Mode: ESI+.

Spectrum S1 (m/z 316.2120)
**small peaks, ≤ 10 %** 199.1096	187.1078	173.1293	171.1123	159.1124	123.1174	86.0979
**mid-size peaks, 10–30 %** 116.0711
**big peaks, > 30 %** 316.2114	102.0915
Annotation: Ion C16H30NO5+, likely [M+H]+ of C16H29NO5; structure open. A better scan would help confirm this. Confidence 0.74. It comes off at 2.3 min.
Ranked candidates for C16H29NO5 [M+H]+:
  COC(=O)CCC(=O)OCCN1C(C)(C)CC(O)CC1(C)C 28%
  C=C(CC(=O)OC)OOCCN1C(C)(C)CC(O)CC1(C)C 11%
  other 61%
Peak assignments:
  316.2114 = C16H30NO5+ precursor
  123.1174 = C9H15+
  116.0711 = C5H10NO2+
  102.0915 = C5H12NO+

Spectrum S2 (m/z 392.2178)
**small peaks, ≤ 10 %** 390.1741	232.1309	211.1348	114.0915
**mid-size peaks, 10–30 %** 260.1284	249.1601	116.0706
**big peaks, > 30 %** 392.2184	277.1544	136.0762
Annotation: [M+H]+ of C20H29N3O5; a weak lead is Leu-Tyr-Pro, CC(C)CC(N)C(=O)NC(Cc1ccc(O)cc1)C(=O)N1CCCC1C(=O)O or something close to it. Confidence 0.51. It comes off at 2.2 min.
Ranked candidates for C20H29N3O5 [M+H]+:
  Leu-Tyr-Pro, CC(C)CC(N)C(=O)NC(Cc1ccc(O)cc1)C(=O)N1CCCC1C(=O)O 8%
  Ile-Tyr-Pro, CCC(C)C(N)C(=O)NC(Cc1ccc(O)cc1)C(=O)N1CCCC1C(=O)O 5%
  Tyr-Ile-Pro, CCC(C)C(NC(=O)C(N)Cc1ccc(O)cc1)C(=O)N1CCCC1C(=O)O 4%
  Tyr-Leu-Pro, CC(C)CC(NC(=O)C(N)Cc1ccc(O)cc1)C(=O)N1CCCC1C(=O)O 4%
  NCCCCCC(=O)NC(Cc1ccc(O)cc1)C(=O)N1CCCC1C(=O)O (in silico) 3%
  other 76%
Peak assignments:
  277.1544 = C15H21N2O3+
  260.1284 = C15H18NO3+
  249.1601 = C14H21N2O2+
  211.1348 = C15H17N+•
  136.0762 = C8H10NO+
  116.0706 = C5H10NO2+
  114.0915 = C6H12NO+

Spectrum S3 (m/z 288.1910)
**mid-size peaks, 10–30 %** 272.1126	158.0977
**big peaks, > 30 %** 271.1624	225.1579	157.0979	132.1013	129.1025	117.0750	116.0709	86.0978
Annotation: Ion formula probably C13H26N3O4+. It comes off at 2.3 min.

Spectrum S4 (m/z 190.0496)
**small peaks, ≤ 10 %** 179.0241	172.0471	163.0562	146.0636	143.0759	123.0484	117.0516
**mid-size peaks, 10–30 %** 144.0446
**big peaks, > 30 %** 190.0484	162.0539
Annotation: Losses from the precursor: CO to 162.0539, CH2O2 to 144.0446. No formula scored well. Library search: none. It comes off at 2.1 min.

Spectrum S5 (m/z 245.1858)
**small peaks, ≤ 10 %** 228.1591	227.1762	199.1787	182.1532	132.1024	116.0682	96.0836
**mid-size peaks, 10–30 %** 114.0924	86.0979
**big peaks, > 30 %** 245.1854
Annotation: Ion C12H25N2O3+, likely [M+H]+ of C12H24N2O3; structure open. A better scan would help confirm this. Confidence 0.84. It comes off at 2.3 min.
Ranked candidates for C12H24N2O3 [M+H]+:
  Leucylleucine, CC(C)CC(N)C(=O)NC(CC(C)C)C(=O)O 9%
  H-Leu-Ile-OH, CCC(C)C(NC(=O)C(N)CC(C)C)C(=O)O 5%
  other 86%
Peak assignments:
  245.1854 = C12H25N2O3+ precursor
  228.1591 = C12H22NO3+ (NH3 lost)
  227.1762 = C12H23N2O2+ (H2O lost)
  182.1532 = C11H20NO+ (CH5NO2 lost)
  132.1024 = C6H14NO2+
  114.0924 = C6H12NO+

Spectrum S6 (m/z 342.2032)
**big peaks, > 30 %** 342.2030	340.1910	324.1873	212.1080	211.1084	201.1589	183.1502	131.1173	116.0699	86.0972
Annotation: By mass alone: 116.0699 C5H10NO2+, 86.0972 C5H12N+. Possible markers: 86.0972 (leucine or isoleucine immonium). No formula scored well. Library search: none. It comes off at 2.2 min.

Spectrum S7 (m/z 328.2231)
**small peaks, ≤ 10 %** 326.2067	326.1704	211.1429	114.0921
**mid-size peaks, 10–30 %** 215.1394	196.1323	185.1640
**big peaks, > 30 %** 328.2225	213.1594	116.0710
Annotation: [M+H]+ of C16H29N3O4; a weak lead is Ile-Val-Pro, CCC(C)C(N)C(=O)NC(C(=O)N1CCCC1C(=O)O)C(C)C or something close to it. Confidence 0.51. It comes off at 2.3 min.
Ranked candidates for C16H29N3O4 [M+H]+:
  Leu-Val-Pro, CC(C)CC(N)C(=O)NC(C(=O)N1CCCC1C(=O)O)C(C)C 6%
  Ile-Val-Pro, CCC(C)C(N)C(=O)NC(C(=O)N1CCCC1C(=O)O)C(C)C 6%
  other 88%
Peak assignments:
  328.2225 = C16H30N3O4+ precursor
  215.1394 = C10H19N2O3+
  213.1594 = C11H21N2O2+
  196.1323 = C11H18NO2+
  185.1640 = C10H21N2O+
  116.0710 = C5H10NO2+
  114.0921 = C6H12NO+

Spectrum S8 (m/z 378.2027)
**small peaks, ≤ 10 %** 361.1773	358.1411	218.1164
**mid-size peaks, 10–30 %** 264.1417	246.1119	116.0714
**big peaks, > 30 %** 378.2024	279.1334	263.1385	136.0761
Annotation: [M+H]+ of C19H27N3O5; a weak lead is Val-Tyr-Pro, CC(C)C(N)C(=O)NC(Cc1ccc(O)cc1)C(=O)N1CCCC1C(=O)O or something close to it. Confidence 0.52. It comes off at 2.2 min.
Ranked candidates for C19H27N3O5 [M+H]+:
  Val-Tyr-Pro, CC(C)C(N)C(=O)NC(Cc1ccc(O)cc1)C(=O)N1CCCC1C(=O)O 13%
  NCCCCC(=O)NC(Cc1ccc(O)cc1)C(=O)N1CCCC1C(=O)O (in silico) 11%
  Tyr-Val-Pro, CC(C)C(NC(=O)C(N)Cc1ccc(O)cc1)C(=O)N1CCCC1C(=O)O 7%
  other 69%
Peak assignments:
  378.2024 = C19H28N3O5+ precursor
  361.1773 = C19H25N2O5+ (NH3 lost)
  279.1334 = C14H19N2O4+ (C5H9NO lost)
  263.1385 = C14H19N2O3+
  246.1119 = C14H16NO3+
  136.0761 = C8H10NO+
  116.0714 = C5H10NO2+

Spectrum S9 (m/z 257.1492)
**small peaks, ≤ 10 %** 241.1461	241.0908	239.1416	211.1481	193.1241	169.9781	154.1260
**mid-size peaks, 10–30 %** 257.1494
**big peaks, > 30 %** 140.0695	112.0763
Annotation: Ion formula probably C12H21N2O4+. It comes off at 2.4 min.

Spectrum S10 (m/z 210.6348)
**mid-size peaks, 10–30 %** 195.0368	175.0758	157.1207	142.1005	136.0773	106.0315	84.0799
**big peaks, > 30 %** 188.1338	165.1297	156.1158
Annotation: No formula scored well. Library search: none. It comes off at 2.2 min.

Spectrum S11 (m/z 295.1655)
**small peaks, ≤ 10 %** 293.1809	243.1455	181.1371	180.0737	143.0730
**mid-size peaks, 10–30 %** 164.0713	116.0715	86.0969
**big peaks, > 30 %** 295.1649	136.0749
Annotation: [M+H]+ of C15H22N2O4; a weak lead is H-Tyr-Ile-OH, CCC(C)C(NC(=O)C(N)Cc1ccc(O)cc1)C(=O)O or something close to it. Likely class: Carboxylic acids and derivatives. Confidence 0.58. It comes off at 2.3 min.
Peak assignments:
  295.1649 = C15H23N2O4+ precursor
  164.0713 = C9H10NO2+
  136.0749 = C8H10NO+
  116.0715 = C5H10NO2+
  86.0969 = C5H12N+

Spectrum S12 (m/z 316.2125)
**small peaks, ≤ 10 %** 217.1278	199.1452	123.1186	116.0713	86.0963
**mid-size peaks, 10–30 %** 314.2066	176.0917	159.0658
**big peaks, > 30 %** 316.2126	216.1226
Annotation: Ion C16H30NO5+, likely [M+H]+ of C16H29NO5; structure open. Likely class: Fatty Acyls. Confidence 0.83. It comes off at 2.2 min.
Ranked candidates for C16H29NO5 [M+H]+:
  COC(=O)CCC(=O)OCCN1C(C)(C)CC(O)CC1(C)C 38%
  C=C(CC(=O)OC)OOCCN1C(C)(C)CC(O)CC1(C)C 16%
  other 46%
Peak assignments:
  316.2126 = C16H30NO5+ precursor
  216.1226 = C10H18NO4+
  176.0917 = C7H14NO4+
  159.0658 = C7H11O4+
  116.0713 = C5H10NO2+
  86.0963 = C5H12N+

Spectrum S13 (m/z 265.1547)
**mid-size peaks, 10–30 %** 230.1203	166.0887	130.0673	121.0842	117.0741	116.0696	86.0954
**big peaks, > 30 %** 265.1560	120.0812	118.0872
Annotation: Ion C14H21N2O3+, likely [M+H]+ of C14H20N2O3; structure open. Likely class: Carboxylic acids and derivatives. Confidence 0.82. It comes off at 2.3 min.
Ranked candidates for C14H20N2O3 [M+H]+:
  2-(5-aminopentanoylamino)-3-phenylpropanoic acid, NCCCCC(=O)NC(Cc1ccccc1)C(=O)O 15%
  other 85%
Peak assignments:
  265.1560 = C14H21N2O3+ precursor
  120.0812 = C8H10N+
  118.0872 = C5H12NO2+

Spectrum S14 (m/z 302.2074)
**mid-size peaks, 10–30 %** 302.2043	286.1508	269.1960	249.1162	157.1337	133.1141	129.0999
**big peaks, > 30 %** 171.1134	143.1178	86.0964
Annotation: Ion formula probably C14H28N3O4+. Confidence 0.60. It comes off at 2.4 min.
Ranked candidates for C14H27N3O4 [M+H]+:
  Gly-Leu-Ile, CCC(C)C(NC(=O)C(CC(C)C)NC(=O)CN)C(=O)O 13%
  Gly-Ile-Ile, CCC(C)C(NC(=O)C(NC(=O)CN)C(C)CC)C(=O)O 10%
  Gly-Ile-Leu, CCC(C)C(NC(=O)CN)C(=O)NC(CC(C)C)C(=O)O 8%
  Ala-Val-Ile, CCC(C)C(NC(=O)C(NC(=O)C(C)N)C(C)C)C(=O)O 4%
  Gly-Leu-Leu, CC(C)CC(NC(=O)C(CC(C)C)NC(=O)CN)C(=O)O 4%
  other 61%
Peak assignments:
  302.2043 = C14H28N3O4+ precursor
  171.1134 = C8H15N2O2+
  157.1337 = C8H17N2O+
  143.1178 = C7H15N2O+
  86.0964 = C5H12N+

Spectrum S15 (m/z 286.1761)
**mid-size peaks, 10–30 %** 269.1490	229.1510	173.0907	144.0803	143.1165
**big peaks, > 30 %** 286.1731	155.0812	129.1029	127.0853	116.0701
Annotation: Losses from the precursor: NH3 to 269.1490. By mass alone: 129.1029 C6H13N2O+, 116.0701 C5H10NO2+. No formula scored well. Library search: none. It comes off at 2.1 min.

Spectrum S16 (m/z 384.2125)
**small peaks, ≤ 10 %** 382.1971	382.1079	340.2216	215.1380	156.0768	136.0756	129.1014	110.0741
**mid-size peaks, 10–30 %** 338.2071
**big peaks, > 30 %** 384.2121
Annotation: Losses from the precursor: CO2 to 340.2216, CH2O2 to 338.2071. By mass alone: 156.0768 C6H10N3O2+. No formula scored well. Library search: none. It comes off at 2.2 min.

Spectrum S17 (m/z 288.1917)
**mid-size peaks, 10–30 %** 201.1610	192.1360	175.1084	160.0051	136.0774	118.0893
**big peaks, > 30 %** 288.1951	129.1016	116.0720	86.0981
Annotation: The ion is C13H26N3O4+. A better scan would help confirm this. It comes off at 2.3 min.

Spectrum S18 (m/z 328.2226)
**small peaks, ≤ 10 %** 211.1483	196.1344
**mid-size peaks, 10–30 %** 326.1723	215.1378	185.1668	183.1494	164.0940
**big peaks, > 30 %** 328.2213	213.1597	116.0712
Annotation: Ion formula probably C16H30N3O4+. Confidence 0.82. It comes off at 2.4 min.
Ranked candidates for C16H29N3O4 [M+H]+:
  Ile-Val-Pro, CCC(C)C(N)C(=O)NC(C(=O)N1CCCC1C(=O)O)C(C)C 14%
  Leu-Val-Pro, CC(C)CC(N)C(=O)NC(C(=O)N1CCCC1C(=O)O)C(C)C 11%
  Val-Ile-Pro, CCC(C)C(NC(=O)C(N)C(C)C)C(=O)N1CCCC1C(=O)O 10%
  Val-Leu-Pro, CC(C)CC(NC(=O)C(N)C(C)C)C(=O)N1CCCC1C(=O)O 8%
  other 57%
Peak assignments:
  328.2213 = C16H30N3O4+ precursor
  213.1597 = C11H21N2O2+
  196.1344 = C11H18NO2+
  183.1494 = C10H19N2O+
  164.0940 = C9H12N2O+•
  116.0712 = C5H10NO2+

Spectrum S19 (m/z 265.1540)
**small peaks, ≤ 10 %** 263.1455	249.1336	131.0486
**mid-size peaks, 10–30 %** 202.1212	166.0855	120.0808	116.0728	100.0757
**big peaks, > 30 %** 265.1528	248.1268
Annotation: Losses from the precursor: NH3 to 248.1268. By mass alone: 120.0808 C8H10N+. Possible markers: 120.0808 (phenylalanine immonium). No formula scored well. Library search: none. It comes off at 2.3 min.

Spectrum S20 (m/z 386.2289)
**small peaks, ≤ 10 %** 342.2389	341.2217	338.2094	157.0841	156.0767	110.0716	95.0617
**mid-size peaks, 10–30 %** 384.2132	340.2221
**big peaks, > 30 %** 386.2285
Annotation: Ion formula probably C18H32N3O6+. A better scan would help confirm this. Confidence 0.73. It comes off at 2.2 min.
Peak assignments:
  386.2285 = C18H32N3O6+ precursor
  342.2389 = C17H32N3O4+ (CO2 lost)
  340.2221 = C17H30N3O4+ (CH2O2 lost)
  338.2094 = C17H28N3O4+ (CH4O2 lost)
  156.0767 = C6H10N3O2+
  110.0716 = C5H8N3+

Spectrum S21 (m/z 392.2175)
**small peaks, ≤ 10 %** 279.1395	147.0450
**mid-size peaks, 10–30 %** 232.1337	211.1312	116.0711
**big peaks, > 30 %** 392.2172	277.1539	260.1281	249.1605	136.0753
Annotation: [M+H]+ of C20H29N3O5; a weak lead is Leu-Tyr-Pro, CC(C)CC(N)C(=O)NC(Cc1ccc(O)cc1)C(=O)N1CCCC1C(=O)O or something close to it. Likely class: Carboxylic acids and derivatives. Confidence 0.51. It comes off at 2.2 min.
Ranked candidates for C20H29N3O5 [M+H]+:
  Leu-Tyr-Pro, CC(C)CC(N)C(=O)NC(Cc1ccc(O)cc1)C(=O)N1CCCC1C(=O)O 8%
  Ile-Tyr-Pro, CCC(C)C(N)C(=O)NC(Cc1ccc(O)cc1)C(=O)N1CCCC1C(=O)O 5%
  Tyr-Ile-Pro, CCC(C)C(NC(=O)C(N)Cc1ccc(O)cc1)C(=O)N1CCCC1C(=O)O 4%
  Tyr-Leu-Pro, CC(C)CC(NC(=O)C(N)Cc1ccc(O)cc1)C(=O)N1CCCC1C(=O)O 4%
  NCCCCCC(=O)NC(Cc1ccc(O)cc1)C(=O)N1CCCC1C(=O)O (in silico) 3%
  other 76%
Peak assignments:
  392.2172 = C20H30N3O5+ precursor
  279.1395 = C19H19O2+
  277.1539 = C15H21N2O3+
  260.1281 = C15H18NO3+
  249.1605 = C14H21N2O2+
  232.1337 = C14H18NO2+
  211.1312 = C10H17N3O2+•
  147.0450 = C9H7O2+
  136.0753 = C8H10NO+
  116.0711 = C5H10NO2+

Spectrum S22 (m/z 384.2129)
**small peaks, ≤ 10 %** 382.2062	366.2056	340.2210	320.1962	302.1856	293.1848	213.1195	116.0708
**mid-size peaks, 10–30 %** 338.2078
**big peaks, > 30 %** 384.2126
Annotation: Ion formula probably C18H30N3O6+. This ion alone may not settle the call. Confidence 0.66. It comes off at 2.3 min.
Peak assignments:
  384.2126 = C18H30N3O6+ precursor
  338.2078 = C17H28N3O4+ (CH2O2 lost)
  320.1962 = C17H26N3O3+ (CH2O2 + H2O lost)
  302.1856 = C17H24N3O2+ (CH6O4 lost)
  293.1848 = C16H25N2O3+ (C2H5NO3 lost)
  116.0708 = C5H10NO2+

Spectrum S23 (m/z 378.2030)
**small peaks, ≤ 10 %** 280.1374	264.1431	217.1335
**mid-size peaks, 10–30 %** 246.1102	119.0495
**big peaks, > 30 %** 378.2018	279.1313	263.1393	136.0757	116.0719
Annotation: [M+H]+ of C19H27N3O5; a weak lead is Val-Tyr-Pro, CC(C)C(N)C(=O)NC(Cc1ccc(O)cc1)C(=O)N1CCCC1C(=O)O or something close to it. Confidence 0.52. It comes off at 2.2 min.
Ranked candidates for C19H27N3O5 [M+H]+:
  Val-Tyr-Pro, CC(C)C(N)C(=O)NC(Cc1ccc(O)cc1)C(=O)N1CCCC1C(=O)O 13%
  NCCCCC(=O)NC(Cc1ccc(O)cc1)C(=O)N1CCCC1C(=O)O (in silico) 11%
  Tyr-Val-Pro, CC(C)C(NC(=O)C(N)Cc1ccc(O)cc1)C(=O)N1CCCC1C(=O)O 7%
  other 69%
Peak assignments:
  378.2018 = C19H28N3O5+ precursor
  263.1393 = C14H19N2O3+
  217.1335 = C13H17N2O+
  136.0757 = C8H10NO+
  119.0495 = C8H7O+

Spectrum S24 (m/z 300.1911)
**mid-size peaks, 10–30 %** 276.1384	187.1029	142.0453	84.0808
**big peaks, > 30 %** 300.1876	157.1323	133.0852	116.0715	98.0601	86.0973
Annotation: By mass alone: 116.0715 C5H10NO2+, 98.0601 C5H8NO+, 86.0973 C5H12N+, 84.0808 C5H10N+. Possible markers: 86.0973 (leucine or isoleucine immonium), 84.0808 (lysine or pipecolate immonium). No formula scored well. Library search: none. It comes off at 2.2 min.

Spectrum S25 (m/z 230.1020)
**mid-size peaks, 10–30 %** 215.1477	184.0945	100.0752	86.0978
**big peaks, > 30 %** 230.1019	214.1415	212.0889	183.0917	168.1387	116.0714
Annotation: Ion formula probably C10H16NO5+. A better scan would help confirm this. It comes off at 2.1 min.

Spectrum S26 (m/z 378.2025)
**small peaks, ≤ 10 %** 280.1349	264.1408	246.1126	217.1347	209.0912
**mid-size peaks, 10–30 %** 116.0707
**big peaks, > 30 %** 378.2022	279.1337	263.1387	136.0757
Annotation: [M+H]+ of C19H27N3O5; a weak lead is Val-Tyr-Pro, CC(C)C(N)C(=O)NC(Cc1ccc(O)cc1)C(=O)N1CCCC1C(=O)O or something close to it. Likely class: Carboxylic acids and derivatives. Confidence 0.51. It comes off at 2.1 min.
Ranked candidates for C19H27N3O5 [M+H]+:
  Val-Tyr-Pro, CC(C)C(N)C(=O)NC(Cc1ccc(O)cc1)C(=O)N1CCCC1C(=O)O 14%
  Tyr-Val-Pro, CC(C)C(NC(=O)C(N)Cc1ccc(O)cc1)C(=O)N1CCCC1C(=O)O 4%
  other 82%
Peak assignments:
  378.2022 = C19H28N3O5+ precursor
  279.1337 = C14H19N2O4+ (C5H9NO lost)
  263.1387 = C14H19N2O3+
  246.1126 = C14H16NO3+
  217.1347 = C13H17N2O+
  209.0912 = C10H13N2O3+
  136.0757 = C8H10NO+
  116.0707 = C5H10NO2+

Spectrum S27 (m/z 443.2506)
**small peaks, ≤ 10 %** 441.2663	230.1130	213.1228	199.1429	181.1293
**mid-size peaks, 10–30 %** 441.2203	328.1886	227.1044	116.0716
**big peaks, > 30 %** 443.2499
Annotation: Ion C20H35N4O7+, likely [M+H]+ of C20H34N4O7; structure open. A better scan would help confirm this. Confidence 0.77. It comes off at 2.2 min.
Peak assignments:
  443.2499 = C20H35N4O7+ precursor
  230.1130 = C9H16N3O4+
  227.1044 = C13H13N3O+•
  213.1228 = C10H17N2O3+
  181.1293 = C5H17N4O3+
  116.0716 = C5H10NO2+

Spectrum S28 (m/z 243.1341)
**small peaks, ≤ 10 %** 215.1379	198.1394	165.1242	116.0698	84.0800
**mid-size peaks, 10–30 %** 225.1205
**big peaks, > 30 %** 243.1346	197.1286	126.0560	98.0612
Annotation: Ion C11H19N2O4+, likely [M+H]+ of C11H18N2O4; structure open. Likely class: Carboxylic acids and derivatives. A better scan would help confirm this. Confidence 0.74. It comes off at 2.2 min.
Peak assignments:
  243.1346 = C11H19N2O4+ precursor
  197.1286 = C10H17N2O2+ (CH2O2 lost)
  126.0560 = C6H8NO2+
  116.0698 = C5H10NO2+
  84.0800 = C5H10N+

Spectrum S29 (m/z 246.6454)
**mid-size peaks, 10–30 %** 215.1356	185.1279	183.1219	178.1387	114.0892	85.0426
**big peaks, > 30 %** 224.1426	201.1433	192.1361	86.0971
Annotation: No formula scored well. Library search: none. It comes off at 2.3 min.

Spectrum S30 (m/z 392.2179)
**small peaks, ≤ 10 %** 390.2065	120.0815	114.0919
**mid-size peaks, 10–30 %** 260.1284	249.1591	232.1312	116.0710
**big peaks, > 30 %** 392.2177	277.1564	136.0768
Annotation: [M+H]+ of C20H29N3O5; a weak lead is Leu-Tyr-Pro, CC(C)CC(N)C(=O)NC(Cc1ccc(O)cc1)C(=O)N1CCCC1C(=O)O or something close to it. Likely class: Carboxylic acids and derivatives. Confidence 0.51. It comes off at 2.3 min.
Ranked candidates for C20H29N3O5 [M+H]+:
  Leu-Tyr-Pro, CC(C)CC(N)C(=O)NC(Cc1ccc(O)cc1)C(=O)N1CCCC1C(=O)O 8%
  Ile-Tyr-Pro, CCC(C)C(N)C(=O)NC(Cc1ccc(O)cc1)C(=O)N1CCCC1C(=O)O 5%
  Tyr-Ile-Pro, CCC(C)C(NC(=O)C(N)Cc1ccc(O)cc1)C(=O)N1CCCC1C(=O)O 4%
  Tyr-Leu-Pro, CC(C)CC(NC(=O)C(N)Cc1ccc(O)cc1)C(=O)N1CCCC1C(=O)O 4%
  NCCCCCC(=O)NC(Cc1ccc(O)cc1)C(=O)N1CCCC1C(=O)O (in silico) 3%
  other 76%
Peak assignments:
  392.2177 = C20H30N3O5+ precursor
  277.1564 = C15H21N2O3+
  260.1284 = C15H18NO3+
  249.1591 = C14H21N2O2+
  136.0768 = C8H10NO+
  120.0815 = C8H10N+
  116.0710 = C5H10NO2+
  114.0919 = C6H12NO+

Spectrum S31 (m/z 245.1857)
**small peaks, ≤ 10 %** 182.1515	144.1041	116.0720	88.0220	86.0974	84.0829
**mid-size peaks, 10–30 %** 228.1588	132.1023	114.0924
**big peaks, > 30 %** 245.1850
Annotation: Ion C12H25N2O3+, likely [M+H]+ of C12H24N2O3; structure open. It comes off at 2.3 min.

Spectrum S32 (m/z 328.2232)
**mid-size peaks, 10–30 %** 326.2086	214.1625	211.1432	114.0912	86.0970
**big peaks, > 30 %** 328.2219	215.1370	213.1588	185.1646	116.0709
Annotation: Ion C16H30N3O4+, likely [M+H]+ of C16H29N3O4; structure open. Likely class: Carboxylic acids and derivatives. Confidence 0.82. It comes off at 2.3 min.
Ranked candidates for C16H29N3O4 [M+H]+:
  Ile-Val-Pro, CCC(C)C(N)C(=O)NC(C(=O)N1CCCC1C(=O)O)C(C)C 14%
  Leu-Val-Pro, CC(C)CC(N)C(=O)NC(C(=O)N1CCCC1C(=O)O)C(C)C 13%
  Val-Leu-Pro, CC(C)CC(NC(=O)C(N)C(C)C)C(=O)N1CCCC1C(=O)O 10%
  Val-Ile-Pro, CCC(C)C(NC(=O)C(N)C(C)C)C(=O)N1CCCC1C(=O)O 10%
  other 53%
Peak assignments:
  328.2219 = C16H30N3O4+ precursor
  213.1588 = C11H21N2O2+
  211.1432 = C11H19N2O2+
  185.1646 = C10H21N2O+
  116.0709 = C5H10NO2+
  114.0912 = C6H12NO+
  86.0970 = C5H12N+

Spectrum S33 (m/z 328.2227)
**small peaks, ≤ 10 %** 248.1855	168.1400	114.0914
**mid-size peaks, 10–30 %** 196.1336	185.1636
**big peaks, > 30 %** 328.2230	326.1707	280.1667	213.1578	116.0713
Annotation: Ion C16H30N3O4+, likely [M+H]+ of C16H29N3O4; structure open. A better scan would help confirm this. Confidence 0.73. It comes off at 2.3 min.
Ranked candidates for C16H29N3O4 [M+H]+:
  Ile-Val-Pro, CCC(C)C(N)C(=O)NC(C(=O)N1CCCC1C(=O)O)C(C)C 11%
  Val-Leu-Pro, CC(C)CC(NC(=O)C(N)C(C)C)C(=O)N1CCCC1C(=O)O 11%
  Val-Ile-Pro, CCC(C)C(NC(=O)C(N)C(C)C)C(=O)N1CCCC1C(=O)O 11%
  Leu-Val-Pro, CC(C)CC(N)C(=O)NC(C(=O)N1CCCC1C(=O)O)C(C)C 9%
  other 58%
Peak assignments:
  328.2230 = C16H30N3O4+ precursor
  280.1667 = C14H22N3O3+ (C2H8O lost)
  248.1855 = C12H26NO4+ (C4H4N2 lost)
  196.1336 = C11H18NO2+
  116.0713 = C5H10NO2+
  114.0914 = C6H12NO+

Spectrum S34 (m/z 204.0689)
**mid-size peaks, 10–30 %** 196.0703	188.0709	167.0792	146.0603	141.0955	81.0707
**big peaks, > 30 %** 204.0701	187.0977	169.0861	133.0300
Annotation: Ion formula probably C8H14NO3S+. A better scan would help confirm this. Some main peaks are unassigned, so the spectrum may be mixed. It comes off at 2.2 min.

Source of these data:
Organism or sample type: Mus musculus
Instrument: maXis
Study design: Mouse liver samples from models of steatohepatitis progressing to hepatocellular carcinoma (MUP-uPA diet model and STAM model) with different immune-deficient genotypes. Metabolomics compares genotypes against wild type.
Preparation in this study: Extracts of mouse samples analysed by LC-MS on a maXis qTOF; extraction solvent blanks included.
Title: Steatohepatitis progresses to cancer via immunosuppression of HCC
Keywords: HCC, NAFLD, NASH
